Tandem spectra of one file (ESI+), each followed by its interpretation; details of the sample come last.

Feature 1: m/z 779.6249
VERY STRONG (above 60% of base peak) at m/z 184.074 [C5H15NO4P+].
MEDIUM (5-25%) at m/z 168.079 [C5H15NO3P+],169.088,185.078,481.301 [C22H46N2O7P+],777.646,779.625 [C42H88N2O8P+ (precursor)].
WEAK (below 5%) at m/z 124.998,155.089,337.104,392.361,437.248,467.314,592.564,599.526,776.522,777.522,777.571.
Best ion formula, uncertain: C42H88N2O8P+. Confidence 0.67. Eluted at 543 s.

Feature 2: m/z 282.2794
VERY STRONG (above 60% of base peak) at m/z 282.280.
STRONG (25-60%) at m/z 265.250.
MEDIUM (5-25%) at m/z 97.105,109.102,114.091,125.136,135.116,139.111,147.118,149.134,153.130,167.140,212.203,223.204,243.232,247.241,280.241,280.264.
Composition C18H36NO+; not identified further. Eluted at 546 s.

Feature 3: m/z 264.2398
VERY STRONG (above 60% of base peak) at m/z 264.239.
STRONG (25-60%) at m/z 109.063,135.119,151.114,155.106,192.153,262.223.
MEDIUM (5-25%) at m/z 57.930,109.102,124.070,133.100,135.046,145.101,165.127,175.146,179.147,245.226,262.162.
Best ion formula, uncertain: C18H31O+. What was isolated is the M+1 isotope of that ion. Eluted at 546 s.

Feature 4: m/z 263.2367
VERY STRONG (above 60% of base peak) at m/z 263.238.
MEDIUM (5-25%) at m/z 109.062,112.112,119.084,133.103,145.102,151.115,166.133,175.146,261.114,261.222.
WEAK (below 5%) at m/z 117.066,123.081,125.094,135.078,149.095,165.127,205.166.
Best ion formula, uncertain: C18H31O+. Eluted at 547 s.

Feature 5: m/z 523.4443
VERY STRONG (above 60% of base peak) at m/z 273.220.
STRONG (25-60%) at m/z 274.222.
MEDIUM (5-25%) at m/z 184.072,259.202 [C16H28NaO+],271.204 [C17H28NaO+],289.213 [C17H30NaO2+],291.226.
WEAK (below 5%) at m/z 95.085,123.118,133.088,263.121,272.214,275.234,276.128,311.258,327.204,368.217,392.250.
Best ion formula, uncertain: C34H60NaO2+. Confidence 0.68. Eluted at 550 s.

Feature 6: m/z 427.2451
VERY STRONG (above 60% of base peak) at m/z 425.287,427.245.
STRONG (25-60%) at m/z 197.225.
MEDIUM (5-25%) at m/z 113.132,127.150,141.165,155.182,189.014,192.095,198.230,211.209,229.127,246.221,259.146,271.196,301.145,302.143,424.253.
Best ion formula, uncertain: C24H36NaO5+. Eluted at 550 s.

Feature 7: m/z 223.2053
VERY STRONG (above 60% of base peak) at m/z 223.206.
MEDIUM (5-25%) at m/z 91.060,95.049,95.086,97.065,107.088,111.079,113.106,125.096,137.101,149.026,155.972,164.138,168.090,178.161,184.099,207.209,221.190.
Composition C15H27O+; not identified further. Eluted at 554 s.

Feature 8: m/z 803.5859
VERY STRONG (above 60% of base peak) at m/z 184.073 [C5H15NO4P+].
MEDIUM (5-25%) at m/z 168.077,495.301,550.516,803.583 [C43H84N2O9P+ (precursor)].
WEAK (below 5%) at m/z 185.077,331.764,440.310,451.016,488.316 [C25H47NO6P+],588.449,737.711,754.571,771.563,786.595,800.527,800.607,801.588.
Best ion formula, uncertain: C43H84N2O9P+. Eluted at 559 s.

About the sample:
Organism: Tunicata
Mass spectrometer: Bruker Maxis qTOF
Preparation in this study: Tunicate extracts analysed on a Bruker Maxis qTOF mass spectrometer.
This injection: setting: South Africa marine collection; method: Bruker Maxis qTOF; material: tunicate extract
Title: South African Tunicate Collection
